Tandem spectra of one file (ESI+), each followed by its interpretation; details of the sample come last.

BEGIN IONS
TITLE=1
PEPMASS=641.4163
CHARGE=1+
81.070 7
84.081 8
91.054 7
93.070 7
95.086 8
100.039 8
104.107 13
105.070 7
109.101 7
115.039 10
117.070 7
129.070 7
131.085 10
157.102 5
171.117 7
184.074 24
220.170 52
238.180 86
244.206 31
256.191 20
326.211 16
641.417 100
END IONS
Tentative formulas, best first: C37H57N2O7+ (100% of fragment height). If C37H57N2O7+: peaks explained: 326.211 C21H28NO2+, 256.191 C14H26NO3+, 244.206 C17H26N+, 238.180 C14H24NO2+, 220.170 C14H22NO+, 171.117 C13H15+, 157.102 C12H13+, 131.085 C10H11+, 129.070 C10H9+, 117.070 C9H9+, 115.039 C5H7O3+, 109.101 C8H13+, 105.070 C8H9+, 104.107 C5H14NO+, 100.039 C4H6NO2+, 95.086 C7H11+, 93.070 C7H9+, 91.054 C7H7+, 84.081 C5H10N+, 81.070 C6H9+. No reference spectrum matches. RT = 542 s

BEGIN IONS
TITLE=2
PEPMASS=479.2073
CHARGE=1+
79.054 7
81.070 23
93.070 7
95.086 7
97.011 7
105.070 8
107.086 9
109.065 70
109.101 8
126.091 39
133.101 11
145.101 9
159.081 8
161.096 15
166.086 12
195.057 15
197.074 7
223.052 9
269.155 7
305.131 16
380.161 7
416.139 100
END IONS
Small ions: 145.101 C11H13+, 133.101 C10H13+, 126.091 C7H12NO+, 109.101 C8H13+, 109.065 C7H9O+, 107.086 C8H11+, 105.070 C8H9+, 95.086 C7H11+, 93.070 C7H9+, 81.070 C6H9+, 79.054 C6H7+. Formula: undetermined. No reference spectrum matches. RT = 542 s

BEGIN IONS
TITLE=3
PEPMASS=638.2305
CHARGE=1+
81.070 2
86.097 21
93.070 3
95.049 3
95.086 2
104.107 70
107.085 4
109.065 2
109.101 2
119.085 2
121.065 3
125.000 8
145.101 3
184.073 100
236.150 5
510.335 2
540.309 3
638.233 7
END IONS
Small ions: 104.107 C5H14NO+, 86.097 C5H12N+. Tentative formulas, best first: C26H40NO17+ (89% of fragment height). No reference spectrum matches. RT = 542 s

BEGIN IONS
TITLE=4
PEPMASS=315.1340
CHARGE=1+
81.070 12 C6H9+
93.070 12 C7H9+
105.070 10 C8H9+
107.085 11 C8H11+
109.065 11 C7H9O+
119.086 11 C9H11+
121.101 11 C9H13+
145.101 15 C11H13+
147.080 10 C10H11O+
159.117 15 C12H15+
161.096 19 C11H13O+
187.112 24 C13H15O+
205.122 22 C13H17O2+
215.107 11 C14H15O2+
237.128 20
238.131 100
241.098 95 C14H13N2O2+ (C3H6O2 lost)
247.133 18 C15H19O3+ (C2N2O lost)
265.143 32
280.141 16
283.108 44 C16H15N2O3+ (CH4O lost)
297.189 15
END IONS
Ion C17H19N2O4+, likely [M+H]+ of C17H18N2O4; structure open. This scan alone may not settle the call. RT = 543 s

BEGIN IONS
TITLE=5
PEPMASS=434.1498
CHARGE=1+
79.055 15 C6H7+
81.070 53 C6H9+
105.070 12 C8H9+
109.065 100 C7H9O+
126.091 86 C7H12NO+
133.101 27 C10H13+
143.086 32 C11H11+
159.081 24 C11H11O+
161.096 27 C11H13O+
166.086 20 C9H12NO2+
179.061 12 C11H12Cl+
187.076 11 C12H11O2+
195.057 27 C11H12ClO+
197.072 12 C11H14ClO+
223.052 18 C12H12ClO2+
269.154 17 C18H21O2+
305.131 26 C18H22ClO2+
341.106 11 C18H23Cl2O2+ (C2H7NO3 lost)
380.163 11 C20H27ClNO4+ (H3ClO lost)
404.106 26
416.138 52 C20H28Cl2NO4+ (H2O lost)
434.151 39 C20H30Cl2NO5+ (precursor)
END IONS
Ion C20H30Cl2NO5+, likely [M+H]+ of C20H29Cl2NO5; structure open. RT = 547 s

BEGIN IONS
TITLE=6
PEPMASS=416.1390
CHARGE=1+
79.054 14 C6H7+
81.070 54 C6H9+
90.055 35 C3H8NO2+
93.070 10 C7H9+
95.086 13 C7H11+
105.070 9 C8H9+
109.065 100 C7H9O+
109.101 11 C8H13+
119.086 12 C9H11+
126.091 73 C7H12NO+
131.085 9 C10H11+
133.101 15 C10H13+
145.101 10 C11H13+
159.080 20 C11H11O+
161.096 20 C11H13O+
166.086 16 C9H12NO2+
195.057 23 C11H12ClO+
223.052 14 C12H12ClO2+
305.131 16 C18H22ClO2+
335.149 14
340.249 13
416.139 17 C20H28Cl2NO4+ (precursor)
END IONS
Ion formula probably C20H28Cl2NO4+. This ion alone may not settle the call. RT = 547 s

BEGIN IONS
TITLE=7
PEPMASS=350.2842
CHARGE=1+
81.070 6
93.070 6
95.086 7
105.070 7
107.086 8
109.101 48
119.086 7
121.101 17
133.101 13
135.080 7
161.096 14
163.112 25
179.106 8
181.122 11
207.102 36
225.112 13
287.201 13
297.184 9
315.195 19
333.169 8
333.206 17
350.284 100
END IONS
Small ions: 135.080 C9H11O+, 133.101 C10H13+, 121.101 C9H13+, 119.086 C9H11+, 109.101 C8H13+, 107.086 C8H11+, 105.070 C8H9+, 95.086 C7H11+, 93.070 C7H9+, 81.070 C6H9+. Formula: undetermined. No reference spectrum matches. RT = 547 s

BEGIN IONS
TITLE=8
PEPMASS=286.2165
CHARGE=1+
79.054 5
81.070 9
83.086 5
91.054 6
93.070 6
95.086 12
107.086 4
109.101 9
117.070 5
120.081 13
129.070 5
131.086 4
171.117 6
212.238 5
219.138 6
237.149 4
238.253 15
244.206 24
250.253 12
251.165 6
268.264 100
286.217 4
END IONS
The ion is C19H28NO+. This scan alone may not settle the call. Some main peaks are unassigned, so the spectrum may be mixed. RT = 548 s

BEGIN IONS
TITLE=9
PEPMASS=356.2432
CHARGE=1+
153.055 4
181.050 3
191.107 2
209.117 71 C12H17O3+
237.112 100
255.123 31 C13H19O5+
293.175 23 C17H25O4+ (C2H9NO lost)
311.185 51 C17H27O5+ (C2H7N lost)
END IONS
Ion C19H34NO5+, likely [M+NH4]+ of C19H30O5; structure open. RT = 548 s

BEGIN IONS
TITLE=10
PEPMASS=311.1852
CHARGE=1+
111.044 4
153.055 8 C8H9O3+
181.050 4 C9H9O4+
181.122 3
191.107 4 C12H15O2+
209.117 100 C12H17O3+
237.112 86 C13H17O4+ (C4H10O lost)
255.123 16 C13H19O5+ (C4H8 lost)
293.175 8 C17H25O4+ (H2O lost)
311.185 7 C17H27O5+ (precursor)
END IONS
Ion formula probably C17H27O5+. RT = 549 s

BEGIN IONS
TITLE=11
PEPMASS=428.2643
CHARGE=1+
109.065 5 C7H9O+
115.075 5 C6H11O2+
119.086 4 C9H11+
121.101 4 C9H13+
123.081 4 C8H11O+
125.060 12 C7H9O2+
143.070 7 C7H11O3+
145.101 5 C11H13+
149.060 4
157.102 5 C12H13+
163.112 21 C11H15O+
181.122 100 C11H17O2+
269.154 4
273.111 4
283.169 5 C19H23O2+
287.165 5
311.164 5 C20H23O3+
329.175 14 C20H25O4+ (C2H13NO3 lost)
347.186 8 C20H27O5+ (C2H11NO2 lost)
361.202 14 C21H29O5+ (CH9NO2 lost)
379.174 6
379.213 7
END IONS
Ion C22H38NO7+, likely [M+NH4]+ of C22H34O7; structure open. RT = 551 s

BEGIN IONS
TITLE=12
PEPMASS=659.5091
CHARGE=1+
79.054 36 C6H7+
81.070 93 C6H9+
91.054 24 C7H7+
93.070 48 C7H9+
95.086 100 C7H11+
105.070 67 C8H9+
107.086 42 C8H11+
109.101 54 C8H13+
119.086 34 C9H11+
121.101 84 C9H13+
123.117 31 C9H15+
131.086 37 C10H11+
133.101 39 C10H13+
135.117 69 C10H15+
145.101 41 C11H13+
147.117 38 C11H15+
149.133 44 C11H17+
157.086 31 C8H13O3+
159.117 28 C12H15+
161.133 27 C12H17+
369.352 40
387.362 36
END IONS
Ion formula probably C37H71O9+. This ion alone may not settle the call. RT = 551 s

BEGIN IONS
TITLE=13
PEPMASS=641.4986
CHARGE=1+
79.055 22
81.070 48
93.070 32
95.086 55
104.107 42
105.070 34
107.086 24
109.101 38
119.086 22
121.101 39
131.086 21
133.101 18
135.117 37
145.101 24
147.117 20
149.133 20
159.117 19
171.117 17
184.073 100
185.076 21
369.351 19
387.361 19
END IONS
Small ions: 171.117 C13H15+, 159.117 C12H15+, 149.133 C11H17+, 147.117 C11H15+, 145.101 C11H13+, 135.117 C10H15+, 133.101 C10H13+, 131.086 C10H11+, 121.101 C9H13+, 119.086 C9H11+, 109.101 C8H13+, 107.086 C8H11+, 105.070 C8H9+, 104.107 C5H14NO+, 95.086 C7H11+, 93.070 C7H9+, 81.070 C6H9+, 79.055 C6H7+. Formula: undetermined. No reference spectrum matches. RT = 552 s

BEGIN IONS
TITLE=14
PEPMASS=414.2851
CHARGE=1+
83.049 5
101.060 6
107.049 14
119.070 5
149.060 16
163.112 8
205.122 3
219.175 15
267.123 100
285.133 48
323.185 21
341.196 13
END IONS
The ion is C22H40NO6+. RT = 552 s

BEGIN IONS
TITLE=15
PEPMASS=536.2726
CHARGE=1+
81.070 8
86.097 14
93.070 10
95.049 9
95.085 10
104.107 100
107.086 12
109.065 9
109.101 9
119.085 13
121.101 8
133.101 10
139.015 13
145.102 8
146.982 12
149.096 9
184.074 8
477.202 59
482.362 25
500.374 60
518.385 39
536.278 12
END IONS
Small ions: 149.096 C10H13O+, 145.102 C11H13+, 133.101 C10H13+, 121.101 C9H13+, 119.085 C9H11+, 109.101 C8H13+, 109.065 C7H9O+, 107.086 C8H11+, 104.107 C5H14NO+, 95.085 C7H11+, 95.049 C6H7O+, 93.070 C7H9+, 86.097 C5H12N+, 81.070 C6H9+. Formula: undetermined. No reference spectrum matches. RT = 552 s

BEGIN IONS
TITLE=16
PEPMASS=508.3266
86.097 4
104.107 100 C5H14NO+
132.102 20 C6H14NO2+
508.327 57 C28H46NO7+ (precursor)
END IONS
Likely CCC=CCC=CCC=CCC=CCC=CCC(=O)OCC(O)COC(OCC[N+](C)(C)C)C(=O)[O-] or a close isomer (C28H45NO7, [M+H]+). RT = 554 s.
Structure candidates for C28H45NO7 [M+H]+, most likely first: 0.71 CCC=CCC=CCC=CCC=CCC=CCC(=O)OCC(O)COC(OCC[N+](C)(C)C)C(=O)[O-]; 0.29 other

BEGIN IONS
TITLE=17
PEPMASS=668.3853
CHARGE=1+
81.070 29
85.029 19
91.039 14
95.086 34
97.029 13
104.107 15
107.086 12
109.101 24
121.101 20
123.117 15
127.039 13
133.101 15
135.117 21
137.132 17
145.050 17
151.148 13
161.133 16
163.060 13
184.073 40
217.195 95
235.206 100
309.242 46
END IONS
Tentative formulas, best first: C31H58NO14+ (100% of fragment height). If C31H58NO14+: fragment formulas: 309.242 C19H33O3+, 235.206 C16H27O+, 217.195 C16H25+, 163.060 C6H11O5+, 161.133 C12H17+, 151.148 C11H19+, 145.050 C6H9O4+, 137.132 C10H17+, 135.117 C10H15+, 133.101 C10H13+, 127.039 C6H7O3+, 123.117 C9H15+, 121.101 C9H13+, 109.101 C8H13+, 107.086 C8H11+, 97.029 C5H5O2+, 95.086 C7H11+, 91.039 C3H7O3+, 85.029 C4H5O2+, 81.070 C6H9+. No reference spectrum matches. RT = 556 s

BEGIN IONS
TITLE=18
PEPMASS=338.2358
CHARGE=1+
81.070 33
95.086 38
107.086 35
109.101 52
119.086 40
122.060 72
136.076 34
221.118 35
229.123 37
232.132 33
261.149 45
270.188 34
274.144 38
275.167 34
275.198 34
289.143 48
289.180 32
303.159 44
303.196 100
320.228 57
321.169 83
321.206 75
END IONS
The ion is C16H36NO4S+. This scan alone may not settle the call. RT = 558 s

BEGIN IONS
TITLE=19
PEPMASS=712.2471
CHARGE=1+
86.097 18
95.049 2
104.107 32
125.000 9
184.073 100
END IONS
Tentative formulas, best first: C36H39N3NaO11+ (94% of fragment height). Top candidate: [M+Na]+ of C36H39N3O11. If C36H39N3NaO11+: assigned ions: 184.073 C10H11NNaO+, 104.107 C5H14NO+, 86.097 C5H12N+. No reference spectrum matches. RT = 560 s

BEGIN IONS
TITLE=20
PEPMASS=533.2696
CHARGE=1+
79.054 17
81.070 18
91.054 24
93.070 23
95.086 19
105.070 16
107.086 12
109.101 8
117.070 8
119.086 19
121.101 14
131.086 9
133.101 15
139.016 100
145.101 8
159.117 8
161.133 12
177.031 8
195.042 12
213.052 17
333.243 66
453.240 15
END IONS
Small ions: 161.133 C12H17+, 159.117 C12H15+, 145.101 C11H13+, 133.101 C10H13+, 131.086 C10H11+, 121.101 C9H13+, 119.086 C9H11+, 117.070 C9H9+, 109.101 C8H13+, 107.086 C8H11+, 105.070 C8H9+, 95.086 C7H11+, 93.070 C7H9+, 91.054 C7H7+, 81.070 C6H9+, 79.054 C6H7+. Tentative formulas, best first: C26H46O7PS+ (100% of fragment height). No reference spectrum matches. RT = 560 s

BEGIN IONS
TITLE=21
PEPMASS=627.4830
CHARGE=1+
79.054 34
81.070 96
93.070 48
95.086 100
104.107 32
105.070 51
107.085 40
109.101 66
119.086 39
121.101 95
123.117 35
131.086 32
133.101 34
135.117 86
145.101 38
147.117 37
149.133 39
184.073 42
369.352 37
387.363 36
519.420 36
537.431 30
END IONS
Small ions: 149.133 C11H17+, 147.117 C11H15+, 145.101 C11H13+, 135.117 C10H15+, 133.101 C10H13+, 131.086 C10H11+, 123.117 C9H15+, 121.101 C9H13+, 119.086 C9H11+, 109.101 C8H13+, 107.085 C8H11+, 105.070 C8H9+, 104.107 C5H14NO+, 95.086 C7H11+, 93.070 C7H9+, 81.070 C6H9+, 79.054 C6H7+. Formula: undetermined. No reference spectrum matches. RT = 562 s

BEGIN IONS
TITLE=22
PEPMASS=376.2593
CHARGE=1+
81.070 5 C6H9+
83.049 4 C5H7O+
91.054 19 C7H7+
95.086 3 C7H11+
97.065 8 C6H9O+
107.086 4 C8H11+
115.075 10 C6H11O2+
119.086 9 C9H11+
125.060 9 C7H9O2+
157.086 41 C8H13O3+
209.130 5
277.121 4
284.258 7
284.295 6
292.202 4 C16H26N3O2+ (C5H8O lost)
293.186 7 C16H25N2O3+ (C5H9N lost)
299.164 4
302.186 13 C17H24N3O2+ (C4H10O lost)
309.148 6
341.175 6
359.185 5
376.259 100 C21H34N3O3+ (precursor)
END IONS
Ion C21H34N3O3+, likely [M+H]+ of C21H33N3O3; structure open. This scan alone may not settle the call. RT = 562 s.
Structure candidates for C21H33N3O3 [M+H]+, most likely first: 0.19 CC(C)(C)C(=O)Nc1cc(NC(=O)C(C)(C)C)cc(NC(=O)C(C)(C)C)c1; 0.81 other

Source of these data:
Source given for the study: Ocean Environmental Samples
Instrument: Q Exactive
Method: Q Exactive LC-MS
Study: 220420 PlumesBlooms EnvMetabOrbi
